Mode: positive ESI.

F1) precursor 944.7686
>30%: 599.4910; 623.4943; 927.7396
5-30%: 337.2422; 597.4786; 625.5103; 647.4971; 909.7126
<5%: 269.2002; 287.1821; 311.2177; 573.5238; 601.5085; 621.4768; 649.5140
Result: Ion formula C61H102NO6+; adduct and structure open. It comes off at 26.5 min.

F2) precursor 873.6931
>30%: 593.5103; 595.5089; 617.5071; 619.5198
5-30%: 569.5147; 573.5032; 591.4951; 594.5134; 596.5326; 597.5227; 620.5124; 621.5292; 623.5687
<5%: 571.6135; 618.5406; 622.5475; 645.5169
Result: Ion C55H94NaO6+, likely [M+Na]+ of C55H94O6; structure open. Likely class: Glycerolipids. This scan alone may not settle the call. It comes off at 26.5 min.
Peaks: 569.5147: C35H69O5+ | 573.5032: C41H65O+ | 591.4951: C35H68NaO5+ | 593.5103: C35H70NaO5+ | 595.5089: C40H67O3+

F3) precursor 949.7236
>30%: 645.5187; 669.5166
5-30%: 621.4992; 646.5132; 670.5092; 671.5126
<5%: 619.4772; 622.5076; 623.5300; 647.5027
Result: Ion formula C61H98NaO6+; adduct and structure open. This scan alone may not settle the call. It comes off at 26.5 min.

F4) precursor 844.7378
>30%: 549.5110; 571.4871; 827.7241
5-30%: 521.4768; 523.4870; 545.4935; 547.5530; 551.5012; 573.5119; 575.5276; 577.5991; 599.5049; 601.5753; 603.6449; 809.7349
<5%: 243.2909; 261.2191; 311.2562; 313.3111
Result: Ion formula C53H98NO6+; adduct and structure open. It comes off at 27.0 min.

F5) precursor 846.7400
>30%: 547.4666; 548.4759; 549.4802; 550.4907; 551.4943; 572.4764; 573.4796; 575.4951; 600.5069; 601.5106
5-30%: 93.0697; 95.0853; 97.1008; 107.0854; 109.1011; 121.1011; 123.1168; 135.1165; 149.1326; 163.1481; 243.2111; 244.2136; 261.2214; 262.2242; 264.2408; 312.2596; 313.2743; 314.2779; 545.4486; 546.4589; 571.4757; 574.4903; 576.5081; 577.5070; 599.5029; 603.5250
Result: Small ions: 163.1481 C12H19+, 149.1326 C11H17+, 135.1165 C10H15+, 123.1168 C9H15+, 121.1011 C9H13+, 109.1011 C8H13+, 107.0854 C8H11+, 97.1008 C7H13+, 95.0853 C7H11+, 93.0697 C7H9+. No confident formula. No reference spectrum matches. It comes off at 26.9 min.

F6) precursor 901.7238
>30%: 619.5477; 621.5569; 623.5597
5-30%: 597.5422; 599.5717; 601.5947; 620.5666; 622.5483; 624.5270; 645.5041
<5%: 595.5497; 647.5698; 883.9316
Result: Ion C57H98NaO6+, likely [M+Na]+ of C57H98O6; structure open. Likely class: Glycerolipids. This scan alone may not settle the call. It comes off at 27.0 min.
Peaks: 599.5717: C39H76NaO2+ | 621.5569: C41H74NaO2+ | 645.5041: C38H70NaO6+

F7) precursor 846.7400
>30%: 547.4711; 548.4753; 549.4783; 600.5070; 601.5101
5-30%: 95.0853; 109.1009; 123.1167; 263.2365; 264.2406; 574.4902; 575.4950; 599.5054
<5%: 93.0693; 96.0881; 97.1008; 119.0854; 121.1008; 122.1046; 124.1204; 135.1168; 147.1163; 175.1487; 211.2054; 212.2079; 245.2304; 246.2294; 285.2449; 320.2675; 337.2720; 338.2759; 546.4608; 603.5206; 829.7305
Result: Small ions: 123.1167 C9H15+, 109.1009 C8H13+, 95.0853 C7H11+. No confident formula. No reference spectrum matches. It comes off at 26.7 min.

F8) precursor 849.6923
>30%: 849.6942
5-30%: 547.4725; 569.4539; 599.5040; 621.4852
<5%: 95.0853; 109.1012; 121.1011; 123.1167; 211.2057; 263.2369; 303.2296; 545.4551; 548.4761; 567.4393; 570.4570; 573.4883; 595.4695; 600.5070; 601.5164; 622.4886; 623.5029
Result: Ion formula probably C53H94NaO6+. It comes off at 26.7 min.
Peaks: 95.0853: C7H11+ | 109.1012: C8H13+ | 123.1167: C9H15+ | 263.2369: C18H31O+ | 303.2296: C18H32NaO2+ | 547.4725: C35H63O4+ | 569.4539: C35H62NaO4+ | 573.4883: C37H65O4+ | 595.4695: C37H64NaO4+ | 599.5040: C39H67O4+ | 621.4852: C39H66NaO4+ | 849.6942: C53H94NaO6+ precursor

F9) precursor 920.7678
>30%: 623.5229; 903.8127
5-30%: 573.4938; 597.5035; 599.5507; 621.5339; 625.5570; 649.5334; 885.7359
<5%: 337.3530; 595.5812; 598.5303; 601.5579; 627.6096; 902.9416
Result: Ion formula probably C59H102NO6+. Some main peaks are unassigned, so the spectrum may be mixed. It comes off at 26.6 min.

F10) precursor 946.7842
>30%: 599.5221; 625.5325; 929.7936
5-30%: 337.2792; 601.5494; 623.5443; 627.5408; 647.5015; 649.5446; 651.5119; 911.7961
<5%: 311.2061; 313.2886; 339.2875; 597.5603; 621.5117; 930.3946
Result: Ion formula C61H104NO6+; adduct and structure open. It comes off at 26.9 min.

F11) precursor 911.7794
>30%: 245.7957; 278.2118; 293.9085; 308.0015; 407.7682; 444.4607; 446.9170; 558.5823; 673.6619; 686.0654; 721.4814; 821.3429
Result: Ion formula C57H103N2O6+; adduct and structure open. This ion alone may not settle the call. It comes off at 26.8 min.

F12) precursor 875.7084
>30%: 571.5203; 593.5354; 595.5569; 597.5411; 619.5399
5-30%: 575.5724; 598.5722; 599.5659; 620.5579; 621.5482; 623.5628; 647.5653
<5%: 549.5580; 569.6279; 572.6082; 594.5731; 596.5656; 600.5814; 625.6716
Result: Ion formula C55H96NaO6+; adduct and structure open. This scan alone may not settle the call. It comes off at 27.1 min.

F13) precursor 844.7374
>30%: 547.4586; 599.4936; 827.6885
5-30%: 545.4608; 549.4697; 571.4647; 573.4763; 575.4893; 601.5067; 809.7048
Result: Ion formula C53H98NO6+; adduct and structure open. This scan alone may not settle the call. It comes off at 26.8 min.

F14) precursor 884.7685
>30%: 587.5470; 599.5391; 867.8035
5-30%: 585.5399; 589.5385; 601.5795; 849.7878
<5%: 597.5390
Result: Ion formula probably C56H102NO6+. It comes off at 27.1 min.

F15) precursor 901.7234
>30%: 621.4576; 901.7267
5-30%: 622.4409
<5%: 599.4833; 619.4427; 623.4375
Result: Ion formula C57H98NaO6+; adduct and structure open. This scan alone may not settle the call. It comes off at 26.9 min.

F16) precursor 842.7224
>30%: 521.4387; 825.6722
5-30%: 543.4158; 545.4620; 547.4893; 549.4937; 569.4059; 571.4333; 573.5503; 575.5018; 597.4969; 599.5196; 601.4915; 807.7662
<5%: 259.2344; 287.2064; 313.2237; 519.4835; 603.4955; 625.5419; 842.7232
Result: Ion formula probably C53H96NO6+. It comes off at 26.5 min.

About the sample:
Organism: Homo sapiens
Mass spectrometer: LTQ Velos ETD
Study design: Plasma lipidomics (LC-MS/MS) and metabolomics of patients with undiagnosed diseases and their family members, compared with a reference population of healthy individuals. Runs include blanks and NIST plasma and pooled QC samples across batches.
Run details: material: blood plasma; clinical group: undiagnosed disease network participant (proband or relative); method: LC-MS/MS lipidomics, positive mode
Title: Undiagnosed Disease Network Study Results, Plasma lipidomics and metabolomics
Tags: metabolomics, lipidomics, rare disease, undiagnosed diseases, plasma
